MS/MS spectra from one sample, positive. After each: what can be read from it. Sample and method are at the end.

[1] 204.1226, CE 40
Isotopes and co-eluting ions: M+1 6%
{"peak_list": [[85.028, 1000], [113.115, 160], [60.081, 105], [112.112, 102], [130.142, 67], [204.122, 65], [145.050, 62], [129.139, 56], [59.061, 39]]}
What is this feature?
Tentatively Acetylcarnitine, CC(=O)OC(CC(=O)O)C[N+](C)(C)C or a related isomer (C9H18NO4, [M]+). Eluted at 504 s.
Peaks: 60.081: C3H10N+ loss of C6H8O4; 85.028: C4H5O2+ loss of C5H13NO2; 112.112: C7H14N+ loss of C2H4O4; 145.050: C6H9O4+ loss of C3H9N; 204.122: precursor
Structure candidates for C9H18NO4 [M+H]+, most likely first: Acetylcarnitine, CC(=O)OC(CC(=O)O)C[N+](C)(C)C, p=0.30; not listed, p=0.70

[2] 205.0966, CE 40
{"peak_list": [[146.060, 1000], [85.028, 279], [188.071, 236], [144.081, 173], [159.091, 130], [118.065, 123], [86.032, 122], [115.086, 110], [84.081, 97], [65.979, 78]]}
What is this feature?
Tentatively Tryptophan, NC(Cc1c[nH]c2ccccc12)C(=O)O (C11H12N2O2, [M+H]+). Eluted at 511 s.
Peaks: 84.081: C5H10N+ loss of C6H3NO2; 85.028: C4H5O2+ loss of C7H8N2; 118.065: C8H8N+ loss of C3H5NO2; 144.081: C10H10N+ loss of CH3NO2; 146.060: C9H8NO+ loss of C2H5NO; 159.091: C10H11N2+ loss of CH2O2; 188.071: C11H10NO2+ loss of NH3
Structure candidates for C11H12N2O2 [M+H]+, most likely first: Tryptophan, NC(Cc1c[nH]c2ccccc12)C(=O)O, p=0.52; not listed, p=0.48

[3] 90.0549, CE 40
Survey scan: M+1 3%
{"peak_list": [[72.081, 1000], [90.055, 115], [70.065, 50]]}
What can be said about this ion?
The ion is C3H8NO2+. Much of the strong signal is not assigned to this ion. Eluted at 444 s.

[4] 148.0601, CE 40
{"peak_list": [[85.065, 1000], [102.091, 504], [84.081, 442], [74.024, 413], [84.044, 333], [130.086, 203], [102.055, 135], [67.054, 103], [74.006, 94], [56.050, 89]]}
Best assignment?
Likely formula C5H9NO4 ([M+H]+, ion C5H10NO4+). Eluted at 510 s.

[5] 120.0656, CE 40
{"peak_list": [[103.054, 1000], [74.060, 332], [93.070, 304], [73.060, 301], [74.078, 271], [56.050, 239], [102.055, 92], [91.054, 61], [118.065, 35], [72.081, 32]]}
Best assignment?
The ion is C4H10NO3+. The spectrum may be mixed. Eluted at 443 s.

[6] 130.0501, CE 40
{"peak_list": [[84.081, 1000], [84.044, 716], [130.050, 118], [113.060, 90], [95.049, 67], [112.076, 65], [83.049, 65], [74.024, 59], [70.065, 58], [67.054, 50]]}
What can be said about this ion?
The ion is C5H8NO3+. Eluted at 514 s.

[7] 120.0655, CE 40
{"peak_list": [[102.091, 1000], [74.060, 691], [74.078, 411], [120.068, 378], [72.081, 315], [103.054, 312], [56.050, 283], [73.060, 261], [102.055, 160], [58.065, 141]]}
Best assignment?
The ion is C4H10NO3+. The spectrum may be mixed. Eluted at 490 s.

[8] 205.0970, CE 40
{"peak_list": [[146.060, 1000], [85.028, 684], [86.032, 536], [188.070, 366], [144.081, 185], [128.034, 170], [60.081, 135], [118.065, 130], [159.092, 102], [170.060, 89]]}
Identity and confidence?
Likely Tryptophan, NC(Cc1c[nH]c2ccccc12)C(=O)O (C11H12N2O2, [M+H]+). The spectrum may be mixed. Eluted at 496 s.
Peaks: 85.028: C4H5O2+ loss of C7H8N2; 118.065: C8H8N+ from *c1c[nH]c2ccccc12; 144.081: C10H10N+ loss of CH3NO2; 146.060: C9H8NO+ loss of C2H5NO; 159.092: C10H11N2+ tryptophan immonium; 170.060: C11H8NO+ loss of H2O + NH3; 188.070: C11H10NO2+ loss of NH3
Structure candidates for C11H12N2O2 [M+H]+, most likely first: Tryptophan, NC(Cc1c[nH]c2ccccc12)C(=O)O, p=0.87; not listed, p=0.13

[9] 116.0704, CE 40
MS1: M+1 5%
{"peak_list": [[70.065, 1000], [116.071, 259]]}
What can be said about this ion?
The ion is C5H10NO2+. A better scan would help confirm this. Eluted at 504 s.
Peaks: 70.065: C4H8N+ loss of CH2O2; 116.071: precursor

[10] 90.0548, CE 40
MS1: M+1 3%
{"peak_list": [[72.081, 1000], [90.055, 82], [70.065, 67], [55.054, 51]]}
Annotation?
The ion is C3H8NO2+. Much of the strong signal is not assigned to this ion. Eluted at 467 s.

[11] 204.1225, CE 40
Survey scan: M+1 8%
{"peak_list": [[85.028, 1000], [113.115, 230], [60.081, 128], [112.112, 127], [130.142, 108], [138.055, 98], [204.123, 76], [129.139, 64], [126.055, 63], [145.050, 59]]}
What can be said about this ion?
Tentatively Acetylcarnitine, CC(=O)OC(CC(=O)O)C[N+](C)(C)C or a related isomer (C9H18NO4, [M]+). Eluted at 456 s.
Peaks: 60.081: C3H10N+ loss of C6H8O4; 85.028: C4H5O2+ loss of C5H13NO2; 112.112: C7H14N+ loss of C2H4O4; 126.055: C6H8NO2+ loss of C3H10O2; 138.055: C7H8NO2+ loss of C2H10O2; 145.050: C6H9O4+ loss of C3H9N; 204.123: precursor
Structure candidates for C9H18NO4 [M+H]+, most likely first: Acetylcarnitine, CC(=O)OC(CC(=O)O)C[N+](C)(C)C, p=0.30; not listed, p=0.70

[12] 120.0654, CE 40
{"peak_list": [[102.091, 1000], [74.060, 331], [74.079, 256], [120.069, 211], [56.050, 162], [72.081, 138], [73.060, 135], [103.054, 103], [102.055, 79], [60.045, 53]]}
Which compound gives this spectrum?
The ion is C4H10NO3+. The spectrum may be mixed. Eluted at 501 s.

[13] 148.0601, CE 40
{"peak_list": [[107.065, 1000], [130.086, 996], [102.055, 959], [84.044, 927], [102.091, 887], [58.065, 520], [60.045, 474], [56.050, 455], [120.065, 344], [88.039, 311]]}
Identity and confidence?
The ion is C5H10NO4+. The spectrum may be mixed. Eluted at 454 s.
Peaks: 56.050: C3H6N+ loss of C2H4O4; 58.065: C3H8N+ loss of C2H2O4; 60.045: C2H6NO+ loss of C3H4O3; 84.044: C4H6NO+ loss of CH2O2 + H2O; 88.039: C3H6NO2+ loss of C2H4O2; 102.055: C4H8NO2+ loss of CH2O2; 120.065: C4H10NO3+ loss of CO
Structure candidates for C5H9NO4 [M+H]+, most likely first: 3-amino-2-hydroxy-4-oxopentanoic acid, CC(=O)C(N)C(O)C(=O)O, p=0.10; threo-beta-Methylaspartic acid, CC(C(=O)O)C(N)C(=O)O, p=0.09; 4-Hydroxyglutamate semialdehyde, NC(CC(O)C=O)C(=O)O, p=0.08; glutamic acid, NC(CCC(=O)O)C(=O)O, p=0.06; not listed, p=0.67

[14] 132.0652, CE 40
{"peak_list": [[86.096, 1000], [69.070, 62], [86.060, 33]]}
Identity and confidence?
The ion is C5H10NO3+. A better scan would help confirm this. Much of the strong signal is not assigned to this ion. The spectrum may be mixed. Eluted at 494 s.

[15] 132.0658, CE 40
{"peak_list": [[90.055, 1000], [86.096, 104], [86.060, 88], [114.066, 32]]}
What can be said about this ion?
Likely N-acetylalanine, CC(=O)NC(C)C(=O)O (C5H9NO3, [M+H]+). The spectrum may be mixed. Eluted at 506 s.
Peaks: 86.060: C4H8NO+ loss of CH2O2; 90.055: C3H8NO2+ loss of C2H2O
Structure candidates for C5H9NO3 [M+H]+, most likely first: N-acetylalanine, CC(=O)NC(C)C(=O)O, p=0.74; not listed, p=0.26

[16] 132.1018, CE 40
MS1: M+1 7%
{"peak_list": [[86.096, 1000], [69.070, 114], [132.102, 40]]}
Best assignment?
Tentatively Isoleucine, CCC(C)C(N)C(=O)O or a related isomer (C6H13NO2, [M+H]+). Class: Carboxylic acids and derivatives. Eluted at 451 s.
Peaks: 69.070: C5H9+ loss of CH5NO2; 86.096: C5H12N+ loss of CH2O2; 132.102: precursor
Structure candidates for C6H13NO2 [M+H]+, most likely first: Isoleucine, CCC(C)C(N)C(=O)O, p=0.32; Leucine, CC(C)CC(N)C(=O)O, p=0.09; Norleucine, CCCCC(N)C(=O)O, p=0.03; not listed, p=0.56

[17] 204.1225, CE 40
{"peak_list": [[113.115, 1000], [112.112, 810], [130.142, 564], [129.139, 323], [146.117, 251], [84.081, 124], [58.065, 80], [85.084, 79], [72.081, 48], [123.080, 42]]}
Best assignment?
The ion is C9H18NO4+. A better scan would help confirm this. Much of the strong signal is not assigned to this ion. The spectrum may be mixed. Eluted at 443 s.

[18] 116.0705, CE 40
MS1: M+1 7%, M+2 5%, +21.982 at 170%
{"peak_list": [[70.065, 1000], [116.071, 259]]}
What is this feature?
Likely formula C5H9NO2 ([M+H]+, ion C5H10NO2+). Class: Carboxylic acids and derivatives. A better scan would help confirm this. Eluted at 470 s.
Peaks: 70.065: C4H8N+ loss of CH2O2; 116.071: precursor
Structure candidates for C5H9NO2 [M+H]+, most likely first: Proline, O=C(O)C1CCCN1, p=0.32; Allylglycine, C=CCC(N)C(=O)O, p=0.03; not listed, p=0.65

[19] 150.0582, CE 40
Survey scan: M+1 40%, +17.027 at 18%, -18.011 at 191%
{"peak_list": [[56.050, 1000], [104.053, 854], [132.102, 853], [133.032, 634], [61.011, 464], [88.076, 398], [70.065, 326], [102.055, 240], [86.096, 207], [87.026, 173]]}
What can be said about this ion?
Precursor loses NH3 to 133.032, CH2O2 to 104.053, CH4S to 102.055. Small ions: 102.055 C4H8NO2+, 88.076 C4H10NO+, 86.096 C5H12N+, 70.065 C4H8N+, 56.050 C3H6N+. Formula: undetermined. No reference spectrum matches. Eluted at 440 s.

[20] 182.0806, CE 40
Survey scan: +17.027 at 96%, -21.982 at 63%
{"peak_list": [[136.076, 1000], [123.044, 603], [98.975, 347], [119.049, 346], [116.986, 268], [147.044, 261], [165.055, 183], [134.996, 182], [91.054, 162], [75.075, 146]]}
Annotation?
Tentatively Tyrosine, NC(Cc1ccc(O)cc1)C(=O)O (C9H11NO3, [M+H]+). Eluted at 507 s.
Peaks: 91.054: C7H7+ loss of C2H5NO3; 119.049: C8H7O+ loss of CH5NO2; 123.044: C7H7O2+ loss of C2H5NO; 136.076: C8H10NO+ loss of CH2O2; 147.044: C9H7O2+ loss of H2O + NH3; 165.055: C9H9O3+ loss of NH3
Structure candidates for C9H11NO3 [M+H]+, most likely first: Tyrosine, NC(Cc1ccc(O)cc1)C(=O)O, p=0.50; not listed, p=0.50

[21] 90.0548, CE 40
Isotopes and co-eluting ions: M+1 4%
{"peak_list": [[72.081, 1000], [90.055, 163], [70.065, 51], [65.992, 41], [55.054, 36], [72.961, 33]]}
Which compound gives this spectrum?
The ion is C3H8NO2+. Much of the strong signal is not assigned to this ion. Eluted at 456 s.

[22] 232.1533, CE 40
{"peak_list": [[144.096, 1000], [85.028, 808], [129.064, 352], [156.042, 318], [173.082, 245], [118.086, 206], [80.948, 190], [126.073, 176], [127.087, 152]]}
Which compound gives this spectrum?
The ion is C11H22NO4+. Much of the strong signal is not assigned to this ion. Eluted at 461 s.

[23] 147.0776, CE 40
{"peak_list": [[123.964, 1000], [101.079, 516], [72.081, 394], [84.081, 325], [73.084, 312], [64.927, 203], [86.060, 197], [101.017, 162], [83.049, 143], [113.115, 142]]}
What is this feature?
Small ions: 86.060 C4H8NO+, 84.081 C5H10N+, 83.049 C5H7O+, 72.081 C4H10N+. Formula: undetermined. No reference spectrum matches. The spectrum may be mixed. Eluted at 508 s.

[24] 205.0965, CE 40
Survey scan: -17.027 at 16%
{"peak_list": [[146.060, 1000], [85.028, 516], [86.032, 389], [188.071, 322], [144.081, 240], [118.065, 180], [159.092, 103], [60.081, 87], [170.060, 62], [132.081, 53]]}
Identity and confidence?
Likely Tryptophan, NC(Cc1c[nH]c2ccccc12)C(=O)O (C11H12N2O2, [M+H]+). Eluted at 484 s.
Peaks: 85.028: C4H5O2+ loss of C7H8N2; 118.065: C8H8N+ from *c1c[nH]c2ccccc12; 132.081: C9H10N+ from *Cc1c[nH]c2ccccc12; 144.081: C10H10N+ loss of CH3NO2; 146.060: C9H8NO+ loss of C2H5NO; 159.092: C10H11N2+ tryptophan immonium; 170.060: C11H8NO+ loss of H2O + NH3; 188.071: C11H10NO2+ loss of NH3
Structure candidates for C11H12N2O2 [M+H]+, most likely first: Tryptophan, NC(Cc1c[nH]c2ccccc12)C(=O)O, p=0.87; not listed, p=0.13

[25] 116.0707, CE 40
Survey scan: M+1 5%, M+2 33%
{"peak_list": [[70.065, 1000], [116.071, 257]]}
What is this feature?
Likely formula C5H9NO2 ([M+H]+, ion C5H10NO2+). Class: Carboxylic acids and derivatives. A better scan would help confirm this. Eluted at 458 s.
Peaks: 70.065: C4H8N+ loss of CH2O2; 116.071: precursor
Structure candidates for C5H9NO2 [M+H]+, most likely first: Proline, O=C(O)C1CCCN1, p=0.31; not listed, p=0.69

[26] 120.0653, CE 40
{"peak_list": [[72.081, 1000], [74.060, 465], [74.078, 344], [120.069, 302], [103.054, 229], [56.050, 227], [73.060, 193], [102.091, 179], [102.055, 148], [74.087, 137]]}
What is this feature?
Likely formula C4H9NO3 ([M+H]+, ion C4H10NO3+). The spectrum may be mixed. Eluted at 478 s.

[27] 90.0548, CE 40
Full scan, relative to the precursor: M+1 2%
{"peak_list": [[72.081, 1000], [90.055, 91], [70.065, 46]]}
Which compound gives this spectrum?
The ion is C3H8NO2+. Much of the strong signal is not assigned to this ion. Eluted at 490 s.

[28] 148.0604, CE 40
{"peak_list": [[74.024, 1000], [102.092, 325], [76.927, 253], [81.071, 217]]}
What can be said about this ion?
Likely formula C5H9NO4 ([M+H]+, ion C5H10NO4+). The spectrum may be mixed. Eluted at 484 s.
Peaks: 74.024: C2H4NO2+ loss of C3H6O2
Structure candidates for C5H9NO4 [M+H]+, most likely first: threo-beta-Methylaspartic acid, CC(C(=O)O)C(N)C(=O)O, p=0.27; 5-Hydroxy-4-oxo-norvaline, NC(CC(=O)CO)C(=O)O, p=0.03; not listed, p=0.70

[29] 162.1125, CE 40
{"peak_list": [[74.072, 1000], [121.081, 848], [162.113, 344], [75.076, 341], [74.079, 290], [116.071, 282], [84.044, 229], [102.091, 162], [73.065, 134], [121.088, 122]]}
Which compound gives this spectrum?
The ion is C7H16NO3+. A better scan would help confirm this. The spectrum may be mixed. Eluted at 487 s.
Peaks: 73.065: C4H9O+ loss of C3H7NO2; 84.044: C4H6NO+ loss of C3H10O2; 102.091: C5H12NO+ loss of C2H4O2; 116.071: C5H10NO2+ loss of C2H6O; 162.113: precursor

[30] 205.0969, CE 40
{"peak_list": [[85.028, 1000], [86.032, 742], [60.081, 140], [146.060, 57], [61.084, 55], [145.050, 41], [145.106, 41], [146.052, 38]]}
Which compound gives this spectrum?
Likely Tryptophan, NC(Cc1c[nH]c2ccccc12)C(=O)O (C11H12N2O2, [M+H]+). A better scan would help confirm this. The spectrum may be mixed. Eluted at 460 s.
Peaks: 85.028: C4H5O2+ loss of C7H8N2; 146.060: C9H8NO+ loss of C2H5NO
Structure candidates for C11H12N2O2 [M+H]+, most likely first: Tryptophan, NC(Cc1c[nH]c2ccccc12)C(=O)O, p=0.82; not listed, p=0.18

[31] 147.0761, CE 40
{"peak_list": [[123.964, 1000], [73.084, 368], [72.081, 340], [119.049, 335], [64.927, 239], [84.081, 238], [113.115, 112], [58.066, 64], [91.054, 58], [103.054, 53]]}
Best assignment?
The ion is C5H11N2O3+. Much of the strong signal is not assigned to this ion. Eluted at 463 s.

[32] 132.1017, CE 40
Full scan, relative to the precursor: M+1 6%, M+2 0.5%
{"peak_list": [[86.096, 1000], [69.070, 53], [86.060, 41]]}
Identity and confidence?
Tentatively Isoleucine, CCC(C)C(N)C(=O)O or a related isomer (C6H13NO2, [M+H]+). Eluted at 497 s.
Peaks: 69.070: C5H9+ loss of CH5NO2; 86.060: C4H8NO+ loss of C2H6O; 86.096: C5H12N+ loss of CH2O2
Structure candidates for C6H13NO2 [M+H]+, most likely first: Isoleucine, CCC(C)C(N)C(=O)O, p=0.32; Leucine, CC(C)CC(N)C(=O)O, p=0.09; Norleucine, CCCCC(N)C(=O)O, p=0.03; not listed, p=0.56

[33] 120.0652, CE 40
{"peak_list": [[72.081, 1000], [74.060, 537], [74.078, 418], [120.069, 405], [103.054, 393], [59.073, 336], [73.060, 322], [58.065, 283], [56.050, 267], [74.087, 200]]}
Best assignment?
Likely formula C4H9NO3 ([M+H]+, ion C4H10NO3+). The spectrum may be mixed. Eluted at 466 s.

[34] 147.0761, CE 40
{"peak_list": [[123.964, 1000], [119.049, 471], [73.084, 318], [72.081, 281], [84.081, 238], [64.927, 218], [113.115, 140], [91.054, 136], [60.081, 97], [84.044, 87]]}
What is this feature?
The ion is C5H11N2O3+. Much of the strong signal is not assigned to this ion. Eluted at 474 s.

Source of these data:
Source: Mus musculus
Mass spectrometer: Thermo Q Exactive Orbitrap
This injection: material: tumor interstitial fluid (pancreatic ductal adenocarcinoma); genotype: myeloid Arg1 knockout (LysM-Cre; Arg1fl/fl); chromatography: HILIC; XBridge Amide (100 x 4.6mm,3.5um)
Title: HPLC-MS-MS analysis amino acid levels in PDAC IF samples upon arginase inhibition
